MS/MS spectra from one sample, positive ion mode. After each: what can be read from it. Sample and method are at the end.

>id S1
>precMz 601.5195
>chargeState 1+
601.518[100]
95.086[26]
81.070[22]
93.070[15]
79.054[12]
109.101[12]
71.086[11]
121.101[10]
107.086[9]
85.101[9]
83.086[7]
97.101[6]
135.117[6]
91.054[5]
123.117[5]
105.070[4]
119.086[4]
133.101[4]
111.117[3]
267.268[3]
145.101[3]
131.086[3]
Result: Ion C39H69O4+, likely [M+H-H2O]+ of C39H70O5; structure open. (p = 0.85). It comes off at 4.5 min. CE 30.
Assigned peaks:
71.086 = C5H11+
79.054 = C6H7+
81.070 = C6H9+
83.086 = C6H11+
85.101 = C6H13+
91.054 = C7H7+
93.070 = C7H9+
95.086 = C7H11+
97.101 = C7H13+
105.070 = C8H9+
107.086 = C8H11+
109.101 = C8H13+
111.117 = C8H15+
119.086 = C9H11+
123.117 = C9H15+
131.086 = C10H11+
133.101 = C10H13+
135.117 = C10H15+
145.101 = C11H13+
267.268 = C18H35O+
601.518 = C39H69O4+ (precursor)

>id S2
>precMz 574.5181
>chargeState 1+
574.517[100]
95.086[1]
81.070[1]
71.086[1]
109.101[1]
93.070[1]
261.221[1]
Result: Tentatively the lipid Cer 35:1;O2 (C35H69NO3, [M+Na]+). Another ion of the same compound would help confirm this. (p = 0.57). It comes off at 5.9 min. CE 30.
Assigned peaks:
71.086 = C5H11+
81.070 = C6H9+
93.070 = C7H9+
95.086 = C7H11+
109.101 = C8H13+
261.221 = C18H29O+
574.517 = C35H69NNaO3+ (precursor)

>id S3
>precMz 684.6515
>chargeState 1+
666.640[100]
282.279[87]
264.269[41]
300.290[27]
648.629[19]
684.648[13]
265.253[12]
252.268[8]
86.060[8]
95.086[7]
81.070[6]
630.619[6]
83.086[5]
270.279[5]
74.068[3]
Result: Tentatively the lipid Cer 42:0;O4 (C42H85NO5, [M+H]+). (p = 0.51). It comes off at 7.6 min. CE 30.
Assigned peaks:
81.070 = C6H9+
83.086 = C6H11+
86.060 = C4H8NO+
95.086 = C7H11+
252.268 = C17H34N+
264.269 = C18H34N+
265.253 = C18H33O+
270.279 = C17H36NO+
282.279 = C18H36NO+
300.290 = C18H38NO2+
630.619 = C42H80NO2+
648.629 = C42H82NO3+
666.640 = C42H84NO4+
684.648 = C42H86NO5+ (precursor)

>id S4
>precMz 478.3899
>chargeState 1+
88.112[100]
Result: Best ion formula, uncertain: C29H52NO4+. (p = 0.81). It comes off at 7.0 min. CE 30.
Assigned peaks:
88.112 = C5H14N+

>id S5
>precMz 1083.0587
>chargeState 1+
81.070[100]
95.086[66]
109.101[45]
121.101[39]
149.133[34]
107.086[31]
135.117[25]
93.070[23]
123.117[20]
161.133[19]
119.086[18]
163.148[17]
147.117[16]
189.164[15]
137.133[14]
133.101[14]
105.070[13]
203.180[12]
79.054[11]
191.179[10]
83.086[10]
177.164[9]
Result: By mass alone: 163.148 C12H19+, 161.133 C12H17+, 149.133 C11H17+, 147.117 C11H15+, 137.133 C10H17+, 135.117 C10H15+, 133.101 C10H13+, 123.117 C9H15+, 119.086 C9H11+, 109.101 C8H13+, 107.086 C8H11+, 105.070 C8H9+, 95.086 C7H11+, 93.070 C7H9+, 83.086 C6H11+, 81.070 C6H9+, 79.054 C6H7+. It comes off at 12.4 min. CE 30.

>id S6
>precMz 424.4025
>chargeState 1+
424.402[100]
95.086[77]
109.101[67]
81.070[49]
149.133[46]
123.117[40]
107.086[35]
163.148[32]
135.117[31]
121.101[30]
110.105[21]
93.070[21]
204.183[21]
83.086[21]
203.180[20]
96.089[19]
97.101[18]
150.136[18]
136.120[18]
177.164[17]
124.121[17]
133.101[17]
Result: Best ion formula, uncertain: C31H51+. What was isolated is the M+1 isotope of that ion. (p = 0.90). It comes off at 10.1 min. CE 30.

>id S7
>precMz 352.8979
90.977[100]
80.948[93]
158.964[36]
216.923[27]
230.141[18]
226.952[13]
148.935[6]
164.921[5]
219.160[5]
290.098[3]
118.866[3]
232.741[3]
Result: Likely inorganic or metal-containing ion. (p = 0.80). It comes off at 12.8 min. CE 30.

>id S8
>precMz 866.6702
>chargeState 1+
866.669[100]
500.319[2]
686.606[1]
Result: Ion C48H93NNaO10+, likely [M+Na]+ of C48H93NO10; structure open. Class: Sphingolipids. (p = 0.88). It comes off at 6.7 min. CE 30.
Assigned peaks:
500.319 = C24H47NNaO8+
686.606 = C42H81NNaO4+
866.669 = C48H93NNaO10+ (precursor)

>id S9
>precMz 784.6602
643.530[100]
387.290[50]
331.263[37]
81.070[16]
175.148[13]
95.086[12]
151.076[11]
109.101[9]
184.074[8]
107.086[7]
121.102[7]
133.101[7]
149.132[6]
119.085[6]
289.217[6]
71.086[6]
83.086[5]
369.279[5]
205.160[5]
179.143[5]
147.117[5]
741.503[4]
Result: By mass alone: 151.076 C9H11O2+, 149.132 C11H17+, 133.101 C10H13+, 119.085 C9H11+, 109.101 C8H13+, 107.086 C8H11+, 95.086 C7H11+, 83.086 C6H11+, 81.070 C6H9+, 71.086 C5H11+. The spectrum may be mixed. It comes off at 7.8 min. CE 30.

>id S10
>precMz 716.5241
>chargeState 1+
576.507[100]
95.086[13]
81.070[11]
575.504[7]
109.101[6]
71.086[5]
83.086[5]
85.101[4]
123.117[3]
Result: Ion formula C39H75NO8P+; adduct and structure open. It comes off at 5.1 min. CE 30.

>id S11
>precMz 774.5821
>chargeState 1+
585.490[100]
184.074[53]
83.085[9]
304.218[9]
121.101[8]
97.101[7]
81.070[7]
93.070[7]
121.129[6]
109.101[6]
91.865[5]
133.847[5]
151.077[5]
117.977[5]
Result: By mass alone: 97.101 C7H13+, 93.070 C7H9+, 83.085 C6H11+, 81.070 C6H9+. It comes off at 4.3 min. CE 30.

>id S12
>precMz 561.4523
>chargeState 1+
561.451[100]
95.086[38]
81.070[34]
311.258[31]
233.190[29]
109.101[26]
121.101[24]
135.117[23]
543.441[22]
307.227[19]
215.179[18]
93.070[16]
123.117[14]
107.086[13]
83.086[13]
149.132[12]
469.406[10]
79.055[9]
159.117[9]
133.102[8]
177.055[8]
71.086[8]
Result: Best ion formula, uncertain: C35H61O5+. It comes off at 4.1 min. CE 30.
Assigned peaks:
71.086 = C5H11+
79.055 = C6H7+
81.070 = C6H9+
83.086 = C6H11+
93.070 = C7H9+
95.086 = C7H11+
107.086 = C8H11+
109.101 = C8H13+
123.117 = C9H15+
133.102 = C10H13+
135.117 = C10H15+
149.132 = C11H17+
159.117 = C12H15+
177.055 = C10H9O3+
215.179 = C16H23+
233.190 = C16H25O+
307.227 = C19H31O3+
311.258 = C19H35O3+
469.406 = C32H53O2+
543.441 = C35H59O4+
561.451 = C35H61O5+ (precursor)

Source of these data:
Organism: Arabidopsis thaliana
Mass spectrometer: Thermo Q Exactive HF hybrid Orbitrap
Material: plant tissue
Method: lipidomics, CSH C18, positive mode
Data set: Arabidopsis Nit1 knockout metabolomics
Repository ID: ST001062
